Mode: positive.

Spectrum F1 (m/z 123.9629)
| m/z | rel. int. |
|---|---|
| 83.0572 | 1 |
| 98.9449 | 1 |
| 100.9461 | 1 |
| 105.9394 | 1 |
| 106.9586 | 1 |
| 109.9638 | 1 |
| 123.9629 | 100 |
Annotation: Reads as inorganic or metal-containing ion. Estimated probability 0.65. RT = 607 s

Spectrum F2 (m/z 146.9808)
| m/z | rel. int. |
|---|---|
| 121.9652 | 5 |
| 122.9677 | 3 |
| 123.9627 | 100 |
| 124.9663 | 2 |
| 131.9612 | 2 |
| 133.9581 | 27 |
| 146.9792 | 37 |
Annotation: Reads as inorganic or metal-containing ion. Estimated probability 0.80. RT = 609 s

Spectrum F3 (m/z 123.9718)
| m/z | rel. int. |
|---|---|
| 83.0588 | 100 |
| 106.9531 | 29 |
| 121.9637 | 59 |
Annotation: Reads as inorganic or metal-containing ion. Estimated probability 0.80. RT = 610 s

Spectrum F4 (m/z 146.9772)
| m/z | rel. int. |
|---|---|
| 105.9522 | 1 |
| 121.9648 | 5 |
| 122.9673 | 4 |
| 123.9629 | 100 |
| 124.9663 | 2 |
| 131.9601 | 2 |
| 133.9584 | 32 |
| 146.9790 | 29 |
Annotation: Reads as inorganic or metal-containing ion. Estimated probability 0.80. RT = 612 s

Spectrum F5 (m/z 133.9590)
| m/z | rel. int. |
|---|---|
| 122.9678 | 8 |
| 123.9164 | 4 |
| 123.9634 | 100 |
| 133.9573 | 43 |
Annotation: Reads as inorganic or metal-containing ion. This scan alone may not settle the call. Estimated probability 0.55. RT = 612 s

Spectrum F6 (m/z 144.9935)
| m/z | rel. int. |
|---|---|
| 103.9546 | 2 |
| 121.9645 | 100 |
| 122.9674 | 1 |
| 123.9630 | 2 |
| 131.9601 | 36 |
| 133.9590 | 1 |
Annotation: Reads as inorganic or metal-containing ion. Estimated probability 0.80. RT = 613 s

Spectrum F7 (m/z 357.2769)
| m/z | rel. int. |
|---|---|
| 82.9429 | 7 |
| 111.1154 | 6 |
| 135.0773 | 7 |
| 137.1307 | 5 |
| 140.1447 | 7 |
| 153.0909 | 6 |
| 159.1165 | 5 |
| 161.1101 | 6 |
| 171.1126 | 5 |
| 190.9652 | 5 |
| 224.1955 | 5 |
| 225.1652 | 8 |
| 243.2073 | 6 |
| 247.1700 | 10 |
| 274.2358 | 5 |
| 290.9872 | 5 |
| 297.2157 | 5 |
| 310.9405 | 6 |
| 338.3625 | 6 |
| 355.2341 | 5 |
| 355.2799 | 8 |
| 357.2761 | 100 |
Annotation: Composition C24H37O2+; not identified further. This scan alone may not settle the call. RT = 615 s

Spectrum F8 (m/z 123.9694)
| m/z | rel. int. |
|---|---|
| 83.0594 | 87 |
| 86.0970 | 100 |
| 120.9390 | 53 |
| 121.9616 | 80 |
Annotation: Reads as inorganic or metal-containing ion. This scan alone may not settle the call. Estimated probability 0.70. RT = 616 s

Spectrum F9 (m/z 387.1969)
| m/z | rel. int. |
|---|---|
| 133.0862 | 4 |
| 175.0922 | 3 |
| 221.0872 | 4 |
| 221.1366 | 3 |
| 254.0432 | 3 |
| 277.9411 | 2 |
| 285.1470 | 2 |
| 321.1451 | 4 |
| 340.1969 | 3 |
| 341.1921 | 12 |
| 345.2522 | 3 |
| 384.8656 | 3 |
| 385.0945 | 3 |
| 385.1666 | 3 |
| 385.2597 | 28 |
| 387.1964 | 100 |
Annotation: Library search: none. Formula: undetermined. Precursor loses CH2O2 to 341.1921. By mass alone: 133.0862 C6H13O3+. RT = 617 s

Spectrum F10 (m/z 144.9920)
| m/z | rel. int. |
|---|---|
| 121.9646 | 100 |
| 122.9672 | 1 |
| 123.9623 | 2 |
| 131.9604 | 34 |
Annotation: Reads as inorganic or metal-containing ion. Estimated probability 0.80. RT = 618 s

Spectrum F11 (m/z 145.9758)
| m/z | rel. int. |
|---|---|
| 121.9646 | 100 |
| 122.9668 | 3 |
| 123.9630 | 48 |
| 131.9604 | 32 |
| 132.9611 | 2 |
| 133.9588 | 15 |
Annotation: Reads as inorganic or metal-containing ion. Estimated probability 0.80. RT = 620 s

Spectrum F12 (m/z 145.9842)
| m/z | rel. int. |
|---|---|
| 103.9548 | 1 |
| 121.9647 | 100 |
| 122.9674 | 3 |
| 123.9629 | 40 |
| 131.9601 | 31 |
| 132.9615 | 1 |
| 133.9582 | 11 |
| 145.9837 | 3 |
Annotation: Reads as inorganic or metal-containing ion. Estimated probability 0.80. RT = 621 s

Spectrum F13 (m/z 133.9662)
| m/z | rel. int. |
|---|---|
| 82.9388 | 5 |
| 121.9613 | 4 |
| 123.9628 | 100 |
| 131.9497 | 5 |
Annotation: Reads as inorganic or metal-containing ion. Estimated probability 0.65. RT = 622 s

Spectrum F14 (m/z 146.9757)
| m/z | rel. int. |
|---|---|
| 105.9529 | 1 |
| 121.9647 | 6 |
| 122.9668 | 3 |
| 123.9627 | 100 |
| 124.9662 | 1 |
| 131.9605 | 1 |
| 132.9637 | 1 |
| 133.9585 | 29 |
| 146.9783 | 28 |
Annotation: Reads as inorganic or metal-containing ion. Estimated probability 0.80. RT = 626 s

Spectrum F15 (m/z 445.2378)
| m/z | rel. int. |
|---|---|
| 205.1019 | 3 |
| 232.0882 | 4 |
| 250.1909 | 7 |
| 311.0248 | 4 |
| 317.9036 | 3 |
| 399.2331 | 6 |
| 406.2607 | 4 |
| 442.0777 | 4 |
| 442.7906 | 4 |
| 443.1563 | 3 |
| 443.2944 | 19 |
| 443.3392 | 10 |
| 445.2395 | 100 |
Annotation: Tentative composition C27H30FN4O+. This scan alone may not settle the call. RT = 628 s

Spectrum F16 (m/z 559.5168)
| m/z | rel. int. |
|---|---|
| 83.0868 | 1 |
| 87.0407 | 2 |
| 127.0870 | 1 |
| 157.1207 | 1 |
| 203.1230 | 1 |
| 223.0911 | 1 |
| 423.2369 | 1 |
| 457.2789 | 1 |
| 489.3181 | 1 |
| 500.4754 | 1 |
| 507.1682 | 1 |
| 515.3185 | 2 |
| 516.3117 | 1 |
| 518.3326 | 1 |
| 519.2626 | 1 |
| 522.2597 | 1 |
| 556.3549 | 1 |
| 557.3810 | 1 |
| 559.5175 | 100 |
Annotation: Tentative composition C34H68N2NaO2+. This ion alone may not settle the call. RT = 628 s

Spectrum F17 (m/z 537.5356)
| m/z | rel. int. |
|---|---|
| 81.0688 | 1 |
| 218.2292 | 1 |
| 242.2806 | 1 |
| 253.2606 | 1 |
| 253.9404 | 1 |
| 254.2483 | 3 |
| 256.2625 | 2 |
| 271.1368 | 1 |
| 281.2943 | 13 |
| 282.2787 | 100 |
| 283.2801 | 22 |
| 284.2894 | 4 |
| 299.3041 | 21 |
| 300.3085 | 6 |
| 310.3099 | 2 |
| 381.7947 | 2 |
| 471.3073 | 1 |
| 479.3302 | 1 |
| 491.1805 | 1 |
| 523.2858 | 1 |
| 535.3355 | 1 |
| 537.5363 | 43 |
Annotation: Tentatively N-[2-(hexadecanoylamino)ethyl]hexadecanamide, CCCCCCCCCCCCCCCC(=O)NCCNC(=O)CCCCCCCCCCCCCCC or a related isomer (C34H68N2O2, [M+H]+). Class: Fatty Acyls. Estimated probability 0.67. RT = 628 s.
Structure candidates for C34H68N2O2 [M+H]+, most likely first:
N-[2-(hexadecanoylamino)ethyl]hexadecanamide, CCCCCCCCCCCCCCCC(=O)NCCNC(=O)CCCCCCCCCCCCCCC (67%)
other (33%)
Fragment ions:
m/z 281.2943 C18H37N2+
m/z 282.2787 C18H36NO+
m/z 299.3041 C18H39N2O+
m/z 537.5363 C34H69N2O2+ (precursor)

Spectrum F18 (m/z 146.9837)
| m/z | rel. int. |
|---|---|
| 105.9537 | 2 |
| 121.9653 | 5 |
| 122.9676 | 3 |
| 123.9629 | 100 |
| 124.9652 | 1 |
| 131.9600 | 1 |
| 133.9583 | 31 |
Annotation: Reads as inorganic or metal-containing ion. Estimated probability 0.80. RT = 628 s

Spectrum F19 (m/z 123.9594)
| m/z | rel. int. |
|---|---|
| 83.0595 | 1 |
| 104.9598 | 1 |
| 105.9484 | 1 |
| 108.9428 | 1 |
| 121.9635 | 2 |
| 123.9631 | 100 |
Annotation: Reads as inorganic or metal-containing ion. Estimated probability 0.65. RT = 630 s

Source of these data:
Organism: Homo sapiens
Acquired on: maXis impact HD
Material: stool (fecal swab)
Extract: 90% ethanol-water
Method: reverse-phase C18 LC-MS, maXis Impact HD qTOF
Title: American Gut Phase 1 - Metabolomics
Tags: human, stool, fecal, metabolome
